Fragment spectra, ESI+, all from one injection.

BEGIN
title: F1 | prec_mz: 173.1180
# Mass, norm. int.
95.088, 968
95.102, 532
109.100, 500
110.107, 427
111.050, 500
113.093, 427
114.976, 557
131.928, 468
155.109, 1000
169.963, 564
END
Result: Tentative composition C9H17O3+. Some main peaks are unassigned, so the spectrum may be mixed. Observed at 1.2 min.

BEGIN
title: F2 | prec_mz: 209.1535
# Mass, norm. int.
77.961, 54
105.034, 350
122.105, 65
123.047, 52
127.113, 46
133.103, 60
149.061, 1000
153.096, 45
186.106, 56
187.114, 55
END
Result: Tentative composition C13H21O2+. This spectrum alone may not be enough to confirm it. Some main peaks are unassigned, so the spectrum may be mixed. Observed at 1.2 min.

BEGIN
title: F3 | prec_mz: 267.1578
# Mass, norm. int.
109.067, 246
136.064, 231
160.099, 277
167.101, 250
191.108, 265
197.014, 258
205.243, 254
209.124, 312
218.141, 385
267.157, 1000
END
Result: Tentative composition C15H23O4+. This scan alone may not settle the call. Some main peaks are unassigned, so the spectrum may be mixed. Observed at 1.2 min.

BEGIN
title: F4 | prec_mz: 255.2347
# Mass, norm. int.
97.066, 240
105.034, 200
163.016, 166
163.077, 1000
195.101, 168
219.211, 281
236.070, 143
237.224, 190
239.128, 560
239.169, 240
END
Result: Mass differences fit 2 H2O to 219.211. Observed at 1.2 min.

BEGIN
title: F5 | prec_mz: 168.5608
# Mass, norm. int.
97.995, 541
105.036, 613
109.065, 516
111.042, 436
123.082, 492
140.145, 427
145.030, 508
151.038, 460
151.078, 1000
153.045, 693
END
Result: Not annotated. Observed at 1.2 min.

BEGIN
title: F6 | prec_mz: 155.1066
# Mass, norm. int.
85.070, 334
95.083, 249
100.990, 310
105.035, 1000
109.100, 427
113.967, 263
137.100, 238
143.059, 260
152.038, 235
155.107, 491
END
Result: Tentative composition C9H15O2+. Some main peaks are unassigned, so the spectrum may be mixed. Observed at 1.3 min.

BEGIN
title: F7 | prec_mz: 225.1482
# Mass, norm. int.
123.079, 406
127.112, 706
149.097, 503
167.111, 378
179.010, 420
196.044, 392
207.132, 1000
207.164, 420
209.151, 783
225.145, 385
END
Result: Tentative composition C13H21O3+. Some main peaks are unassigned, so the spectrum may be mixed. Observed at 1.3 min.

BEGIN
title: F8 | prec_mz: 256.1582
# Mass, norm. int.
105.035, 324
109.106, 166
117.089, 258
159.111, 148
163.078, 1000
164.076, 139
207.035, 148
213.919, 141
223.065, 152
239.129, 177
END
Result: Mass differences fit NH3 to 239.129. Observed at 1.4 min.

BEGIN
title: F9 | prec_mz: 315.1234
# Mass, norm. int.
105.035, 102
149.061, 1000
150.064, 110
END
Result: Tentative composition C18H19O5+. This scan alone may not settle the call. Observed at 1.4 min.

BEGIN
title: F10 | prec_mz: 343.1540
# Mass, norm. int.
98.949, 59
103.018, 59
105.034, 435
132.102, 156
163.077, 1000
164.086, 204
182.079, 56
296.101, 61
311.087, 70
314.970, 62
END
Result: The ion is C20H23O5+. Observed at 1.4 min.

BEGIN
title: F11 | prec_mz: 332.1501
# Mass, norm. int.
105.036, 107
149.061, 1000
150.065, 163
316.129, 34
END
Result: Tentative composition C18H22NO5+. Another ion of the same compound would help confirm this. Some main peaks are unassigned, so the spectrum may be mixed. Observed at 1.4 min.

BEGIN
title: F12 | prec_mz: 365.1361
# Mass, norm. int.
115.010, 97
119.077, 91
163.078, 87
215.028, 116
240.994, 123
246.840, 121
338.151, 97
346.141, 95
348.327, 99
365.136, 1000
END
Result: The ion is C20H22NaO5+. Another ion of the same compound would help confirm this. Observed at 1.4 min.

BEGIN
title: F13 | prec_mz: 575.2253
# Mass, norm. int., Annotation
233.078, 209, C11H14NaO4+
260.151, 128, 
261.112, 858, C15H17O4+
335.929, 134, 
337.106, 702, C20H17O5+
338.108, 387, 
365.137, 1000, C22H21O5+
366.145, 396, C22H22O5+•
366.979, 126, 
436.069, 126, 
END
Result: Likely formula C31H36O9 ([M+Na]+, ion C31H36NaO9+). This scan alone may not settle the call. Observed at 1.4 min.

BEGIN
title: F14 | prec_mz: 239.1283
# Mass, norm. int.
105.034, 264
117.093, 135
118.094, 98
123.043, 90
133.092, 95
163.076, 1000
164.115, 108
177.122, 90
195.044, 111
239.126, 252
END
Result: The ion is C13H19O4+. This scan alone may not settle the call. Observed at 1.5 min.

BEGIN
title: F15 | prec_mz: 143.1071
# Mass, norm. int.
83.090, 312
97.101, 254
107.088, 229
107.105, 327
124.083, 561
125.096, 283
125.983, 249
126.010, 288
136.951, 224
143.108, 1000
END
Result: Mass differences fit H2O to 125.096, CH2O2 to 97.101. Low-mass fragments fit 125.096 C8H13O+, 97.101 C7H13+. Observed at 1.6 min.

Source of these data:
Organism: Homo sapiens
Mass spectrometer: maXis
Preparation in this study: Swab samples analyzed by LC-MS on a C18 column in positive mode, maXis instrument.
Material: skin swab, foot
Method: C18 column, positive mode, maXis
Study: Surferbiome London
Repository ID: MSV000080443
